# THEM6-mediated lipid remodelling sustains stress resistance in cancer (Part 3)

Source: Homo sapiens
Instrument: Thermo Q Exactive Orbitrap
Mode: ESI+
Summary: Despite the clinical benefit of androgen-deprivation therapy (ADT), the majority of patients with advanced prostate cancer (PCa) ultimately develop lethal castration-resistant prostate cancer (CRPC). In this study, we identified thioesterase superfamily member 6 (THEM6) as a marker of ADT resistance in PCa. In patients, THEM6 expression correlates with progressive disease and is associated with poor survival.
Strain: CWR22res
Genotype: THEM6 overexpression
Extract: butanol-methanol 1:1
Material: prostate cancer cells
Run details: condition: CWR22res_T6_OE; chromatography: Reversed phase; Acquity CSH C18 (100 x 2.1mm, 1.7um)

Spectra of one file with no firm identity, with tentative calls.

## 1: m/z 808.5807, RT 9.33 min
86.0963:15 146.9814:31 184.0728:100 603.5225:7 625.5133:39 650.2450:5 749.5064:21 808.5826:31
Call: Ion formula probably C44H84NNaO8P+. Likely class: Glycerophospholipids. (p = 0.77).
Assigned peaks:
86.0963: C5H12N+
146.9814: C2H5NaO4P+
749.5064: C41H75NaO8P+
808.5826: C44H84NNaO8P+ (precursor)

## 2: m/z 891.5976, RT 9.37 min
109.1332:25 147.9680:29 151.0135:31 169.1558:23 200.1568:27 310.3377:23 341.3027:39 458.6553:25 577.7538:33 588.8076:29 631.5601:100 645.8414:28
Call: Ion formula probably C47H88O13P+. This ion alone may not settle the call. Some main peaks are unassigned, so the spectrum may be mixed.

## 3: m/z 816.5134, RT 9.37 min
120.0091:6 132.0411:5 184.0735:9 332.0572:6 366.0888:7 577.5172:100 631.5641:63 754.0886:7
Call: A weak lead: PS 35:0, C41H80NO10P, [M+K]+. This ion alone may not settle the call. (p = 0.58).
Assigned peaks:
577.5172: C37H69O4+

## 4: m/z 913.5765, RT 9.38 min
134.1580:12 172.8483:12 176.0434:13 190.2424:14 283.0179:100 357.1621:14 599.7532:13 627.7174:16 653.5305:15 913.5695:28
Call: Probably PI 38:2, C47H87O13P, as [M+Na]+. (p = 0.80).
Assigned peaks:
176.0434: C8H9NaO3+•
283.0179: C6H13NaO9P+
357.1621: C28H21+
913.5695: C47H87NaO13P+ (precursor)

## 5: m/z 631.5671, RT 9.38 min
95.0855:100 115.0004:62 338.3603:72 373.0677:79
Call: Ion formula probably C41H75O4+. Some main peaks are unassigned, so the spectrum may be mixed.

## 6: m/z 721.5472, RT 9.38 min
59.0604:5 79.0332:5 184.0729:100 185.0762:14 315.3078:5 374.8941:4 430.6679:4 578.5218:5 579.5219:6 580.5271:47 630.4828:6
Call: Neutral losses: C2H8NO4P to 580.5271. No confident formula. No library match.

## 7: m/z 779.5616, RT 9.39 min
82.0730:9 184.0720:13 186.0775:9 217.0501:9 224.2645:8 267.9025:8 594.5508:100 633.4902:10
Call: Ion formula probably C41H81NO10P+. What was isolated is the M+1 isotope of that ion.

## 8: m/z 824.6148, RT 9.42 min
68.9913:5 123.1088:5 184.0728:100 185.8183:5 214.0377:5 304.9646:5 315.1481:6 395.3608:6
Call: Ion formula probably C47H87NO8P+. Likely class: Glycerophospholipids. (p = 0.88).
Assigned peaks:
184.0728: C5H15NO4P+

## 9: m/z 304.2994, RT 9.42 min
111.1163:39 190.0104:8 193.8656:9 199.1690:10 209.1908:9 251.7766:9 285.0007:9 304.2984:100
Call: Formula candidates: C21H38N+ 0.12. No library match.

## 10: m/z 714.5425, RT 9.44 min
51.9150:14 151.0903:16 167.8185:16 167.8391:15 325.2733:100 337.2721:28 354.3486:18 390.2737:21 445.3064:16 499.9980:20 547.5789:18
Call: Ion formula probably C40H77NO7P+. Likely class: Glycerophospholipids. (p = 0.72).
Assigned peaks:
325.2733: C20H37O3+
337.2721: C21H37O3+
390.2737: C20H41NO4P+
445.3064: C24H46O5P+
547.5789: C38H75O+

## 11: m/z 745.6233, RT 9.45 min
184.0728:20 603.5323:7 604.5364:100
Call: Ion formula probably C42H86N2O6P+.

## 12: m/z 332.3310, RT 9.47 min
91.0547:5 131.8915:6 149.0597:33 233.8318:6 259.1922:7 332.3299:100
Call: Ion formula probably C23H42N+. The call may need more than this one scan.

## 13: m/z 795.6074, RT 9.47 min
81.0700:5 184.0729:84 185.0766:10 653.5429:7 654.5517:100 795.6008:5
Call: Ion formula probably C46H85NO7P+. What was isolated is the M+1 isotope of that ion.

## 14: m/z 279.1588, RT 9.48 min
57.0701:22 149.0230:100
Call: Tentatively Dibutyl phthalate, CCCCOC(=O)c1ccccc1C(=O)OCCCC or a related isomer (C16H22O4, [M+H]+). Likely class: Benzene and substituted derivatives. (p = 0.55).
Chance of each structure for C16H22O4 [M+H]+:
Dibutyl phthalate, CCCCOC(=O)c1ccccc1C(=O)OCCCC 0.55
Diisobutyl phthalate, CC(C)COC(=O)c1ccccc1C(=O)OCC(C)C 0.11
other 0.34
Assigned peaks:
57.0701: C4H9+
149.0230: C8H5O3+

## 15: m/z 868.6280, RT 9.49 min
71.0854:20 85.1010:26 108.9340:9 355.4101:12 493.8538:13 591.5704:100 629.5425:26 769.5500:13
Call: Probably PI O-36:1, C45H87O12P, as [M+NH4]+. (p = 0.87).
Assigned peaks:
71.0854: C5H11+
85.1010: C6H13+
591.5704: C39H75O3+

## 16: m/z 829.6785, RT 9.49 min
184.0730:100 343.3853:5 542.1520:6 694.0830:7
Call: Likely formula C47H93N2O7P ([M+H]+, ion C47H94N2O7P+). (p = 0.70).
Assigned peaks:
184.0730: C5H15NO4P+

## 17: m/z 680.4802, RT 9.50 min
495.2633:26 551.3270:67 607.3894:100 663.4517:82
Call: [M+NH4]+ of C42H63O4P, probably Tris(2,4-di-tert-butylphenyl)phosphate, CC(C)(C)c1ccc(OP(=O)(Oc2ccc(C(C)(C)C)cc2C(C)(C)C)Oc2ccc(C(C)(C)C)cc2C(C)(C)C)c(C(C)(C)C)c1. Likely class: Organic phosphoric acids and derivatives. (p = 0.73).
Chance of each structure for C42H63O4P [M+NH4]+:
Tris(2,4-di-tert-butylphenyl)phosphate, CC(C)(C)c1ccc(OP(=O)(Oc2ccc(C(C)(C)C)cc2C(C)(C)C)Oc2ccc(C(C)(C)C)cc2C(C)(C)C)c(C(C)(C)C)c1 0.73
tris(3,5-ditert-butylphenyl) phosphate, CC(C)(C)c1cc(OP(=O)(Oc2cc(C(C)(C)C)cc(C(C)(C)C)c2)Oc2cc(C(C)(C)C)cc(C(C)(C)C)c2)cc(C(C)(C)C)c1 0.04
other 0.23
Assigned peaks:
495.2633: C30H40O4P+
551.3270: C34H48O4P+
607.3894: C38H56O4P+
663.4517: C42H64O4P+

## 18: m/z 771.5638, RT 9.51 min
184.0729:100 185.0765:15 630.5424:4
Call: Probably PC 34:4, C42H76NO8P, as [M+NH4]+. (p = 0.79).
Assigned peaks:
184.0729: C5H15NO4P+
630.5424: C40H72NO4+

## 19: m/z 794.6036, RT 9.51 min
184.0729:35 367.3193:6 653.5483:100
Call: Likely formula C46H84NO7P ([M+H]+, ion C46H85NO7P+). Likely class: Glycerophospholipids. (p = 0.80).
Assigned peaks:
184.0729: C5H15NO4P+
367.3193: C23H43O3+
